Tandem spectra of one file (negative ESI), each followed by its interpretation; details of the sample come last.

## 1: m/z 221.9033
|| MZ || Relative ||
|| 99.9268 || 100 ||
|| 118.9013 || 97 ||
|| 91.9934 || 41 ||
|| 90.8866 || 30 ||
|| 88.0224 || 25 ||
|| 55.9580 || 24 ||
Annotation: Reads as inorganic or metal-containing ion. A better scan would help confirm this. RT 9.4 min. CE 53.

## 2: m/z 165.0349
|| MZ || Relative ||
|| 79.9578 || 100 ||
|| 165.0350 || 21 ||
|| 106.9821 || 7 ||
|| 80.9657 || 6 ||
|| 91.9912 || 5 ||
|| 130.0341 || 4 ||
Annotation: Reads as inorganic or metal-containing ion. The spectrum may be mixed. RT 9.4 min. CE 53.

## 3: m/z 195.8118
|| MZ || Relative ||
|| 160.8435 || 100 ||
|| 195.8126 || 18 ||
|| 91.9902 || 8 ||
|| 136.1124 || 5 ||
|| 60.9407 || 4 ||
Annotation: Reads as inorganic or metal-containing ion. RT 9.5 min. CE 53.

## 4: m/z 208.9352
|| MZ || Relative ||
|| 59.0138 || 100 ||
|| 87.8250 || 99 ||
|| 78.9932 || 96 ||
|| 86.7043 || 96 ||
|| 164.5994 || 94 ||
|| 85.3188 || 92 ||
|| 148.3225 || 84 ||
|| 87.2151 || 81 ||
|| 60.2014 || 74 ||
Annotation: Reads as inorganic or metal-containing ion. A better scan would help confirm this. RT 9.5 min. CE 53.

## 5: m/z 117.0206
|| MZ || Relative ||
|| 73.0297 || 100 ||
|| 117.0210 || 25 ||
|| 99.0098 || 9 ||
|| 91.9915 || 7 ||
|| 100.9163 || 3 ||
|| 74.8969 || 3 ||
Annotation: Composition C5HN4-; not identified further. Another ion of the same compound would help confirm this. RT 9.5 min. CE 53.

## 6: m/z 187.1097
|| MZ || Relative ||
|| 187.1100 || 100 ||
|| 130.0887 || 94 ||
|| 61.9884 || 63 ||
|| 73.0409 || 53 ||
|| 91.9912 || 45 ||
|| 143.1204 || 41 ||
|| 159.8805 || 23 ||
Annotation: Neutral losses: CO2 to 143.1204. No confident formula. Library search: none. RT 9.4 min. CE 53.

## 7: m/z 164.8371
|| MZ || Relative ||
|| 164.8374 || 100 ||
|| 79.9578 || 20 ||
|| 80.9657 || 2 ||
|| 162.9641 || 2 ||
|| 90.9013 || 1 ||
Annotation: Reads as inorganic or metal-containing ion. A better scan would help confirm this. RT 9.5 min. CE 53.

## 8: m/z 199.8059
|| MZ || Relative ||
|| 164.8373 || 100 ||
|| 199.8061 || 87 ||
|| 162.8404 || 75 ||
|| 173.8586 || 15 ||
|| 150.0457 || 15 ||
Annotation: Reads as inorganic or metal-containing ion. RT 9.5 min. CE 53.

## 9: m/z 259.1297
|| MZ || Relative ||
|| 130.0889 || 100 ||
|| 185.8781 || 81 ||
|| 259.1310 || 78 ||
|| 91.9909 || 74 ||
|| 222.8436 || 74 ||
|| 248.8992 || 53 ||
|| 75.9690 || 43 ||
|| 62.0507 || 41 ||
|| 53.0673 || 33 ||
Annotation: Composition C11H19N2O5-; not identified further. A better scan would help confirm this. Some main peaks are unassigned, so the spectrum may be mixed. RT 9.4 min. CE 53.

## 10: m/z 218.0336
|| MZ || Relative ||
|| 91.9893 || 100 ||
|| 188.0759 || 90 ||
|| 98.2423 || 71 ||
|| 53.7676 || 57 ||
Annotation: Ion formula probably C6H9N3O4P-. Another ion of the same compound would help confirm this. Some main peaks are unassigned, so the spectrum may be mixed. RT 9.3 min. CE 53.

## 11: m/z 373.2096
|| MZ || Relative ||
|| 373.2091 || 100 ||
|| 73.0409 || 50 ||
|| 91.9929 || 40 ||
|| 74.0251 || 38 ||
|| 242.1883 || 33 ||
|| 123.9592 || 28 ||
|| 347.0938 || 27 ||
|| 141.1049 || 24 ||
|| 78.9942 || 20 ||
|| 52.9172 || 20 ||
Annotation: Composition C16H29N4O6-; not identified further. A better scan would help confirm this. RT 9.5 min. CE 53.

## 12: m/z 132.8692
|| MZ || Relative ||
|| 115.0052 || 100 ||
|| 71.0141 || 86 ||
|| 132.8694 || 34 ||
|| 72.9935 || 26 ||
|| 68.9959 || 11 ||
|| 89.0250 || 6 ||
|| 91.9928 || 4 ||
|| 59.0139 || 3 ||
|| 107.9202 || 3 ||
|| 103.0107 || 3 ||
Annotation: No confident formula. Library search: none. The spectrum may be mixed. RT 9.3 min. CE 53.

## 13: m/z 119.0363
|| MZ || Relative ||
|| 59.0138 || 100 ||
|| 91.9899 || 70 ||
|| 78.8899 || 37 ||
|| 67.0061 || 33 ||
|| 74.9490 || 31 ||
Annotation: Ion formula probably C5H3N4-. Some main peaks are unassigned, so the spectrum may be mixed. RT 9.3 min. CE 53.

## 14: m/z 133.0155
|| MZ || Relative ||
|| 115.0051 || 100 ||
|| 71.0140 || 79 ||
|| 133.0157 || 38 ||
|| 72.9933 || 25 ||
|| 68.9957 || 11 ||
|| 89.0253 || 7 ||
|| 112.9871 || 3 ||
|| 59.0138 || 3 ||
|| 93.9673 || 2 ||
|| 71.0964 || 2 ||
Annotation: Neutral losses: H2O to 115.0051, C2H4O2 to 72.9933. No confident formula. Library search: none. RT 9.3 min. CE 53.

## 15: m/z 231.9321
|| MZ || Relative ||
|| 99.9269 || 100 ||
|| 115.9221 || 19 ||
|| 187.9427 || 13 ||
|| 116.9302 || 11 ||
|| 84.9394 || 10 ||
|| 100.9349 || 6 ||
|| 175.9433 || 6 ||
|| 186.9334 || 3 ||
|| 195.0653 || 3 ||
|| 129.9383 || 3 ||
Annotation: Reads as inorganic or metal-containing ion. RT 9.6 min. CE 53.

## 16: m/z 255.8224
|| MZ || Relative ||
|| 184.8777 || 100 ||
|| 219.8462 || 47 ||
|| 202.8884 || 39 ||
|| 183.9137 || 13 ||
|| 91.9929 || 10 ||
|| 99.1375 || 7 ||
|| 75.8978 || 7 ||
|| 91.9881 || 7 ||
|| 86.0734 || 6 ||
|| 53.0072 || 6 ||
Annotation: Reads as inorganic or metal-containing ion. RT 9.6 min. CE 53.

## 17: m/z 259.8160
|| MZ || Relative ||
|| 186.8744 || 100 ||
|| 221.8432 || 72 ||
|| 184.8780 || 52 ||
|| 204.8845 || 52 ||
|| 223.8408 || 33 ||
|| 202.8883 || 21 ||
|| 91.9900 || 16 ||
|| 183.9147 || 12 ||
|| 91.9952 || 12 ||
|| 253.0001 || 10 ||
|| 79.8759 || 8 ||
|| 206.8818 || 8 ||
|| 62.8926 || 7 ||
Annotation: Reads as inorganic or metal-containing ion. RT 9.3 min. CE 53.

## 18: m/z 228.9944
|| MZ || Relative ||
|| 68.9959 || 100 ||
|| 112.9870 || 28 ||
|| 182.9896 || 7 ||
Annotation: Fragment formulas: 182.9896 C3HF6O2-, 68.9959 CF3-. Ion formula probably C4H3F6O4-. RT 9.3 min. CE 53.

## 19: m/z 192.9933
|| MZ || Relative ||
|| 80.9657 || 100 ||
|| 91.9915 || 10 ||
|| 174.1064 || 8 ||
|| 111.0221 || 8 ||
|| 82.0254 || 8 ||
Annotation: Reads as inorganic or metal-containing ion. RT 9.3 min. CE 53.

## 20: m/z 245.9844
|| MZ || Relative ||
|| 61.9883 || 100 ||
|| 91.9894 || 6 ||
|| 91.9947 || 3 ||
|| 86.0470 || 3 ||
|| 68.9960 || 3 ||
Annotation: Ranked ion formulas (unconfirmed): C4H9NO7PS- (57% of fragment height). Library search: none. RT 9.3 min. CE 53.

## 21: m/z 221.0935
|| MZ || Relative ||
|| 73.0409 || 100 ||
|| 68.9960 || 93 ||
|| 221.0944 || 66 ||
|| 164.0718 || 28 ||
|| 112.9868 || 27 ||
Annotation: Fragment formulas: 164.0718 C9H10NO2-, 73.0409 C2H5N2O-. [M-H]- of C11H14N2O3; probably Glycyl-phenylalanine, NCC(=O)NC(Cc1ccccc1)C(=O)O or a near isomer. Class: Carboxylic acids and derivatives. RT 9.5 min. CE 53.
Candidates for C11H14N2O3 [M-H]-, with the chance of each: Glycyl-phenylalanine, NCC(=O)NC(Cc1ccccc1)C(=O)O: 86%; none of these: 14%

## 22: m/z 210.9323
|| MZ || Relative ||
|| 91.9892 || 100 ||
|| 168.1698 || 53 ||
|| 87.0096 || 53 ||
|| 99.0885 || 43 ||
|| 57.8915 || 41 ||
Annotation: Reads as inorganic or metal-containing ion. A better scan would help confirm this. RT 9.6 min. CE 53.

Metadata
MS platform: Thermo Q Exactive Orbitrap
Sample metadata: run type: pooled QC; chromatography: HILIC; Merck SeQuant ZIC-HILIC (150 x 2.1 mm, 5 µm); material: Duodenum
Title: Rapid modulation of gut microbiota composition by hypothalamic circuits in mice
